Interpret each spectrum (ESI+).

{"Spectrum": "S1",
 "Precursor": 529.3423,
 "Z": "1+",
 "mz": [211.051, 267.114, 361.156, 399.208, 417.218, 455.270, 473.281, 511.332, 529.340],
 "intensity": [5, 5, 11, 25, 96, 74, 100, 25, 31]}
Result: Losses from the precursor: H2O to 511.332, C4H8 to 473.281. Formula candidates: C32H50O4P+ (96% of fragment height); C34H45N2O3+ (98% of fragment height); C31H49N2O3S+ (96% of fragment height). Retention 37.7 min.

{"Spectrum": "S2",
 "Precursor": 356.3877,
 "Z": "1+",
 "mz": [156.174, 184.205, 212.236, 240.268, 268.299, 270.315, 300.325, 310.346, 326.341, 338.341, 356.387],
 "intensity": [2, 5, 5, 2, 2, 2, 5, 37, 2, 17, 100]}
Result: Best ion formula, uncertain: C23H50NO+. Confidence 0.86. Retention 37.8 min.
Peaks: 356.387: precursor; 326.341: C21H44NO+ loss of C2H6; 310.346: C21H44N+ loss of C2H6O; 300.325: C19H42NO+ loss of C4H8; 270.315: C18H40N+ loss of C5H10O; 268.299: C18H38N+ loss of C5H12O; 240.268: C16H34N+; 212.236: C14H30N+; 184.205: C12H26N+; 156.174: C10H22N+

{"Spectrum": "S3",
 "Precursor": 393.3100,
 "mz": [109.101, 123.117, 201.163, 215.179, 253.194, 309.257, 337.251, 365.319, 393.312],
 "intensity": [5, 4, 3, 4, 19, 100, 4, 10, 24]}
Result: Formula candidates: C23H41N2O3+ (63% of fragment height). Retention 37.8 min.

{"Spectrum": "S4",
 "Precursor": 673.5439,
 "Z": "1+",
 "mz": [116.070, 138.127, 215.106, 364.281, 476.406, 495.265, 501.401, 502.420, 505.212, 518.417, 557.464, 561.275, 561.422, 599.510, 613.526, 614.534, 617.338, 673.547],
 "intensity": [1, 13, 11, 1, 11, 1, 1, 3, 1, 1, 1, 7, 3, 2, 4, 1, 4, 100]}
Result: Losses from the precursor: C2H4O2 to 613.526. Small ions: 138.127 C9H16N+. Retention 37.8 min.

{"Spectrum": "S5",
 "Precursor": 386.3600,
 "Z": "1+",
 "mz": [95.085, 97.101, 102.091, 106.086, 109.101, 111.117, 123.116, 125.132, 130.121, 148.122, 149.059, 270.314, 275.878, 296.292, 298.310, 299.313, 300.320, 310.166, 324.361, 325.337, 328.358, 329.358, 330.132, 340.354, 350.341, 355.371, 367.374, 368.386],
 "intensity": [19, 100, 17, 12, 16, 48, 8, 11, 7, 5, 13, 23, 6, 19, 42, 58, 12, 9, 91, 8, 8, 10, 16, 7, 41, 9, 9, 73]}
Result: Best ion formula, uncertain: C23H48NO3+. Confidence 0.83. Retention 37.9 min.
Peaks: 350.341: C23H44NO+ loss of 2 H2O; 328.358: C21H46NO+ loss of C2H2O2; 324.361: C22H46N+ loss of CH2O3; 298.310: C19H40NO+ loss of C4H8O2; 296.292: C19H38NO+ loss of C4H10O2; 270.314: C18H40N+; 125.132: C9H17+; 123.116: C9H15+; 111.117: C8H15+; 109.101: C8H13+; 106.086: C4H12NO2+; 102.091: C5H12NO+; 97.101: C7H13+; 95.085: C7H11+

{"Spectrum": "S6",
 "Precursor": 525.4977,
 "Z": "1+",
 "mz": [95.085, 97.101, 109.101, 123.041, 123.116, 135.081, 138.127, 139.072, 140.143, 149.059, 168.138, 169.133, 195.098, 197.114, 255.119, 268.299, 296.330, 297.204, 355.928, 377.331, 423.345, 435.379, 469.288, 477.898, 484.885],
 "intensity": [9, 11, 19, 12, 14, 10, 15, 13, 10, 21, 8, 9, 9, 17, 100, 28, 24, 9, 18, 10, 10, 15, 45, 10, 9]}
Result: Small ions: 140.143 C9H18N+, 138.127 C9H16N+, 123.116 C9H15+, 109.101 C8H13+, 97.101 C7H13+, 95.085 C7H11+. Retention 37.9 min.

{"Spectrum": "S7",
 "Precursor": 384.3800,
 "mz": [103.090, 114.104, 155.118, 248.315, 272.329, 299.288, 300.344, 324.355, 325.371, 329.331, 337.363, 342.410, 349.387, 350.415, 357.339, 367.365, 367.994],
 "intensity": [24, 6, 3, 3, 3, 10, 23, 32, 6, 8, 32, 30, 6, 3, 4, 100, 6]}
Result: Best ion formula, uncertain: C24H50NO2+. This scan alone may not settle the call. Some main peaks are unassigned, so the spectrum may be mixed. Retention 38.0 min.

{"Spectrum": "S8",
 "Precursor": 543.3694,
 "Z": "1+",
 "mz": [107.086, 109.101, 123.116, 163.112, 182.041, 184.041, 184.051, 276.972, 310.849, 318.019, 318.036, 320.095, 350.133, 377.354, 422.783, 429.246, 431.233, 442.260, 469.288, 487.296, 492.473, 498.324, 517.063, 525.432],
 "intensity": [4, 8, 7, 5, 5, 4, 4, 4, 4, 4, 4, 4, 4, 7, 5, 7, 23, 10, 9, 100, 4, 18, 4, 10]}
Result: Small ions: 163.112 C11H15O+, 123.116 C9H15+, 109.101 C8H13+. Retention 38.0 min.

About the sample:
Species: Homo sapiens
MS platform: LTQ Orbitrap Velos
Preparation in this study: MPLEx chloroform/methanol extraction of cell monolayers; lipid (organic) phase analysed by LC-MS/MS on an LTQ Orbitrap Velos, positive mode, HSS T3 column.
Material: primary human airway epithelial cells
Time: 0 h
Method: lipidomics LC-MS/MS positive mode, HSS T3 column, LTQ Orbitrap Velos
Treatment: mock infection
Title: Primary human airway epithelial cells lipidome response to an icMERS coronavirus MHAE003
